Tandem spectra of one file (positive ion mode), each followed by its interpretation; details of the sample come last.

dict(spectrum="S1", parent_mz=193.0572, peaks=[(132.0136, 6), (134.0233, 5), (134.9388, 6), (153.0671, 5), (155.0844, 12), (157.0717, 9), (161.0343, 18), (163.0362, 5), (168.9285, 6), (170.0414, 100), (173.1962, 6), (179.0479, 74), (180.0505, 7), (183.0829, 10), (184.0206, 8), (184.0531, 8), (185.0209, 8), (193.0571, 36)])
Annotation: Probably not a sample metabolite as such: calcium adduct ion, CaC6H17O2S+. Retention 321 s.

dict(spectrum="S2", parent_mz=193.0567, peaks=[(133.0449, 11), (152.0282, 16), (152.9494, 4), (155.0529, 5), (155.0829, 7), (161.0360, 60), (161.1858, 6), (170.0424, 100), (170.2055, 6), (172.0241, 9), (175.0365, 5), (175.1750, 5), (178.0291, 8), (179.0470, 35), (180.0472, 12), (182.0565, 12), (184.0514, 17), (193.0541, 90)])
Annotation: Probably not a sample metabolite as such: calcium adduct ion, CaC6H17O2S+. Retention 333 s.

dict(spectrum="S3", parent_mz=489.2253, peaks=[(189.0526, 4), (191.0897, 2, "C8H15O5+"), (229.0921, 4), (264.1033, 2), (265.0846, 3), (368.8834, 2), (373.1743, 2, "C23H26NaO3+"), (374.1783, 2), (399.2339, 2), (401.2415, 10, "C26H34NaO2+"), (414.2748, 2), (427.2196, 2), (445.2363, 14, "C27H34NaO4+"), (446.2291, 3), (446.8606, 2), (468.3185, 2), (487.1717, 2), (489.2251, 100, "C28H34NaO6+ (precursor)")])
Annotation: C28H34NaO6+; most likely C28H34O6 as [M+Na]+. No structure assigned. This scan alone may not settle the call. Retention 337 s.

dict(spectrum="S4", parent_mz=187.0390, peaks=[(115.0579, 2), (131.0491, 30, "C9H7O+"), (132.0542, 4), (133.0637, 1), (143.0459, 2), (159.0444, 8, "C10H7O2+"), (161.0595, 2), (162.0511, 2), (171.0447, 1), (174.0628, 2), (176.0634, 1), (187.0388, 100, "C11H7O3+ (precursor)")])
Annotation: C11H7O3+; most likely C11H6O3 as [M+H]+. No structure assigned. Class: Coumarins and derivatives. This scan alone may not settle the call. Retention 328 s.
Structure candidates for C11H6O3 [M+H]+, most likely first: angelicin, O=c1ccc2ccc3occc3c2o1, p=18% | Pseudoisopsoralen, O=c1ccc2ccc3ccoc3c2o1, p=9% | Psoralen, O=c1ccc2cc3ccoc3cc2o1, p=7% | pyrano[3,2-b][1]benzofuran-2-one, O=c1ccc2oc3ccccc3c2o1, p=7% | furo[2,3-f]chromen-9-one, O=c1ccoc2ccc3ccoc3c12, p=6% | other, p=53%

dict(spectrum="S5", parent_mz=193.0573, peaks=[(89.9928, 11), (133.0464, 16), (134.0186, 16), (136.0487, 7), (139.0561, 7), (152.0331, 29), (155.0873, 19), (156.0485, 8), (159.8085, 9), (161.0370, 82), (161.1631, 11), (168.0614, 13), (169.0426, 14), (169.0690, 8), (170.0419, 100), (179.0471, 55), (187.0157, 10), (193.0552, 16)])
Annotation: Probably not a sample metabolite as such: calcium adduct ion, CaC6H17O2S+. Retention 327 s.

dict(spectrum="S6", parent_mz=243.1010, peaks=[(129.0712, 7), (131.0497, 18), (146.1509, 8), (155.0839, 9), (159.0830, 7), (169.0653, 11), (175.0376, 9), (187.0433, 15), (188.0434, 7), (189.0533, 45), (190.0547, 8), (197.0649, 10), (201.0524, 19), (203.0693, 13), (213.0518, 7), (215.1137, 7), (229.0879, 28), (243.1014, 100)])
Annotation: Composition C15H15O3+; not identified further. Retention 327 s.

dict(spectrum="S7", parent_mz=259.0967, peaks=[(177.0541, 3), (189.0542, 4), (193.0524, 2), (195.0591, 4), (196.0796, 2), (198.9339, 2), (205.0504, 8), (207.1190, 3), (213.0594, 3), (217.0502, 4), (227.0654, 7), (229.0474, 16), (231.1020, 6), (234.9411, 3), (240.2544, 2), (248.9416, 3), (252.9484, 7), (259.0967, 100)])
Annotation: Composition C15H15O4+; not identified further. Retention 336 s.

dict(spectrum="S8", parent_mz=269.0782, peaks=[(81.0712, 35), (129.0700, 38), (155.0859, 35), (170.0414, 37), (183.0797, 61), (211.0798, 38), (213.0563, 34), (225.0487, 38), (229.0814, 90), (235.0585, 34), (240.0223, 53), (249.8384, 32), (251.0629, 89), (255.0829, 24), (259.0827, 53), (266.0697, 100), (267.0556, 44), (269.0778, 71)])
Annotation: Ion formula probably C14H14NaO4+. This scan alone may not settle the call. Some main peaks are unassigned, so the spectrum may be mixed. Retention 325 s.

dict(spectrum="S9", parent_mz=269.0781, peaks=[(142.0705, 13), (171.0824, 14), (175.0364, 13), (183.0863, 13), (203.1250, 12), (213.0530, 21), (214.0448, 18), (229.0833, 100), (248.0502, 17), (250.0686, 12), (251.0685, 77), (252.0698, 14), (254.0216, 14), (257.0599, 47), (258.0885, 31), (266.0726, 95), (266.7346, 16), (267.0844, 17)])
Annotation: Ion formula probably C14H14NaO4+. This scan alone may not settle the call. Some main peaks are unassigned, so the spectrum may be mixed. Retention 326 s.

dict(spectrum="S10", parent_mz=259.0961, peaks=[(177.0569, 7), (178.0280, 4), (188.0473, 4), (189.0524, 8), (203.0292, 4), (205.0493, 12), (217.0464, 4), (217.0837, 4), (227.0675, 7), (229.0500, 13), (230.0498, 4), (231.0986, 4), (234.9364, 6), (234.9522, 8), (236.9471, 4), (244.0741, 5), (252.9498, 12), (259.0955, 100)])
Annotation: Composition C15H15O4+; not identified further. Retention 337 s.

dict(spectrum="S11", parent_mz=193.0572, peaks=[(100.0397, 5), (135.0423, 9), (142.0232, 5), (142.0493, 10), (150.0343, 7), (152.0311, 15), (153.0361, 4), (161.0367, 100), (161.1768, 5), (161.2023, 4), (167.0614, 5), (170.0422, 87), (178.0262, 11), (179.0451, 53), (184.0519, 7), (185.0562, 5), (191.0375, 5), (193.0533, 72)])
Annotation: Probably not a sample metabolite as such: calcium adduct ion, CaC6H17O2S+. Retention 330 s.

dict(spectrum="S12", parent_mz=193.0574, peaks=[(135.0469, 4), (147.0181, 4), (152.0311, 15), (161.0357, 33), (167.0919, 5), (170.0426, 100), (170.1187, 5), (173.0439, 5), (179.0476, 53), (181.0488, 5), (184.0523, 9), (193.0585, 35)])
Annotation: Probably not a sample metabolite as such: calcium adduct ion, CaC6H17O2S+. Retention 326 s.

dict(spectrum="S13", parent_mz=261.1125, peaks=[(145.0303, 13), (150.0339, 8), (161.0588, 6, "C10H9O2+"), (162.0732, 5), (178.0260, 42), (191.0661, 5), (193.0507, 100, "C10H9O4+"), (194.0523, 12), (194.9860, 5), (202.0242, 5), (202.0597, 6), (203.0324, 13, "C11H7O4+"), (205.0507, 38, "C11H9O4+"), (206.0528, 15), (223.0786, 6), (230.0546, 13), (259.0960, 17), (261.1143, 63, "C15H17O4+ (precursor)")])
Annotation: C15H17O4+; most likely C15H16O4 as [M+H]+. No structure assigned. This scan alone may not settle the call. Retention 332 s.
Structure candidates for C15H16O4 [M+H]+, most likely first: 5-hydroxy-7-methoxy-6-(3-methylbut-2-enyl)chromen-2-one, COc1cc2oc(=O)ccc2c(O)c1CC=C(C)C, p=16% | other, p=84%

dict(spectrum="S14", parent_mz=489.2254, peaks=[(189.0535, 1), (203.0706, 2, "C12H11O3+"), (229.0832, 1, "C12H14NaO3+"), (257.0462, 2, "C14H9O5+"), (259.0951, 2), (329.1884, 2), (368.8840, 1), (373.1761, 5), (375.1820, 1), (389.7345, 1), (401.2459, 12), (402.2462, 5), (428.8559, 2), (445.2359, 16, "C27H34NaO4+"), (446.2380, 7), (446.8603, 2), (464.8854, 1), (489.2254, 100, "C28H34NaO6+ (precursor)")])
Annotation: C28H34NaO6+; most likely C28H34O6 as [M+Na]+. No structure assigned. This scan alone may not settle the call. Retention 338 s.

dict(spectrum="S15", parent_mz=482.1469, peaks=[(201.0426, 18), (208.0895, 7), (229.0365, 6), (233.0204, 6), (244.0588, 83, "C13H10NO4+"), (245.0677, 20), (257.0731, 7), (271.9206, 5), (272.0550, 84, "C14H10NO5+"), (273.0612, 22), (307.1712, 5), (350.1519, 6), (370.1000, 8), (407.9970, 5), (437.1720, 7), (464.1348, 15, "C25H22NO8+"), (472.0767, 6), (482.1424, 100, "C25H24NO9+ (precursor)")])
Annotation: C25H24NO9+; most likely C25H23NO9 as [M+H]+. No structure assigned. This scan alone may not settle the call. Retention 316 s.

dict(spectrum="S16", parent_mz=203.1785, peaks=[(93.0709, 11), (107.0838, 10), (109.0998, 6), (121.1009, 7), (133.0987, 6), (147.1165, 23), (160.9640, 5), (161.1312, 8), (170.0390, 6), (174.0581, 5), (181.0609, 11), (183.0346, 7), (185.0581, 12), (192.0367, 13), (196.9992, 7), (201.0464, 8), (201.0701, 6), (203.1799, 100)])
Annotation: Ion formula probably C15H23+. Retention 341 s.

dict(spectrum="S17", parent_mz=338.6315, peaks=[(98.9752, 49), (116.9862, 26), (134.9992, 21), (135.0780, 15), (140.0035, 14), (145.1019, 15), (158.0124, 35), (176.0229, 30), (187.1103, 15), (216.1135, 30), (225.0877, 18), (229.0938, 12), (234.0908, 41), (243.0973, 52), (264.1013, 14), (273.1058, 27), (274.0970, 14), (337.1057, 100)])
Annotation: Unknown. Retention 319 s.

dict(spectrum="S18", parent_mz=373.1867, peaks=[(83.0488, 6, "C5H7O+"), (101.0602, 4, "C5H9O2+"), (111.0432, 6, "C6H7O2+"), (129.0549, 27, "C6H9O3+"), (169.0839, 10), (187.0959, 55, "C9H15O4+"), (215.1198, 4), (228.1400, 5), (243.1086, 5, "C8H19O8+"), (245.1214, 7), (245.1396, 8, "C12H21O5+"), (290.9110, 5), (294.9337, 4), (315.0199, 4), (334.0795, 4), (345.0550, 5), (360.0042, 5), (373.1853, 100, "C18H29O8+ (precursor)")])
Annotation: Composition C18H29O8+; not identified further. This scan alone may not settle the call. Retention 315 s.

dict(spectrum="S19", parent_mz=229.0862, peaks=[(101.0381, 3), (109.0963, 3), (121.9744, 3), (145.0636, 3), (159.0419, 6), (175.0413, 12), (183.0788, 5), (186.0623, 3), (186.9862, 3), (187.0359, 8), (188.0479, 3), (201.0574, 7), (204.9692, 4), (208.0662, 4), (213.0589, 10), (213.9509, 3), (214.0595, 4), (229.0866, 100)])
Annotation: Composition C14H13O3+; not identified further. Retention 314 s.

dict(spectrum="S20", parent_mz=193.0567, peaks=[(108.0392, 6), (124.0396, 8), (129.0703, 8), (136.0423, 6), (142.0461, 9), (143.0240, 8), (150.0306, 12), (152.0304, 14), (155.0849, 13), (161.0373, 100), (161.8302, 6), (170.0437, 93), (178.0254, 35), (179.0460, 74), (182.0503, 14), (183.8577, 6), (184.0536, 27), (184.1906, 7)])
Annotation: Probably not a sample metabolite as such: calcium adduct ion, CaC6H17O2S+. Retention 331 s.

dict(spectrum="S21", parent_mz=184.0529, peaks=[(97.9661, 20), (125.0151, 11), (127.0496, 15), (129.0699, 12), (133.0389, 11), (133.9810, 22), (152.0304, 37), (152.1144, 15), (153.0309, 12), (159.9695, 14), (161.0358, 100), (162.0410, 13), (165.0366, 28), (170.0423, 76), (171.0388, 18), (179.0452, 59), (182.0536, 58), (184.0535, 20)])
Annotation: Not annotated. Retention 333 s.

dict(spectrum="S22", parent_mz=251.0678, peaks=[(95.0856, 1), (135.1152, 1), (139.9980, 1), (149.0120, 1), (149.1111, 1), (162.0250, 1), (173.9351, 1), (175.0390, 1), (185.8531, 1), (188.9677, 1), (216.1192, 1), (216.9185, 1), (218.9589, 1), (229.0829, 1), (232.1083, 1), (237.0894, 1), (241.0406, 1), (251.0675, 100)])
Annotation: Composition C14H12NaO3+; not identified further. This ion alone may not settle the call. Retention 321 s.

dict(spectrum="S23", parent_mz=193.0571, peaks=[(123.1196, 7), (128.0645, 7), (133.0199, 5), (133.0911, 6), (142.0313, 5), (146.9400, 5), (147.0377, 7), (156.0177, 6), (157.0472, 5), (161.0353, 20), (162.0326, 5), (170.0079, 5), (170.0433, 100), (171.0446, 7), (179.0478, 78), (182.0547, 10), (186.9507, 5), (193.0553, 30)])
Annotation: Probably not a sample metabolite as such: calcium adduct ion, CaC6H17O2S+. Retention 322 s.

dict(spectrum="S24", parent_mz=261.1118, peaks=[(116.0495, 4), (162.0302, 4), (176.0743, 4), (177.0531, 12, "C10H9O3+"), (188.0731, 7), (189.0570, 5), (191.0250, 5), (199.0816, 6), (203.0704, 5, "C12H11O3+"), (204.9922, 5), (205.0501, 100, "C11H9O4+"), (206.0521, 25), (217.0885, 10), (239.9308, 6), (243.1070, 5), (254.9592, 10), (259.0925, 15), (261.1111, 54, "C15H17O4+ (precursor)")])
Annotation: C15H17O4+; most likely C15H16O4 as [M+H]+. No structure assigned. Retention 321 s.

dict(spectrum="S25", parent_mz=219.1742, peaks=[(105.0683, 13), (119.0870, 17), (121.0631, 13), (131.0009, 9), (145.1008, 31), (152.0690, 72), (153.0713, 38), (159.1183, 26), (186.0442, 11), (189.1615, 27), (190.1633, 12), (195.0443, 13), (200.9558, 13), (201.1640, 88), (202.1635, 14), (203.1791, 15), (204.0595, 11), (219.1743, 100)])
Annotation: Composition C15H23O+; not identified further. Retention 333 s.

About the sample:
Organism: Citrus sinensis
MS platform: maXis 4G
Preparation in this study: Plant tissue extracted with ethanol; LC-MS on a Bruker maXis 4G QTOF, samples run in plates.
Strain: Parson Brown
Health: Sick
Hlb disease rating: 3.5
Material: Roots
Genotype: rootstock: Sour Orange
Study: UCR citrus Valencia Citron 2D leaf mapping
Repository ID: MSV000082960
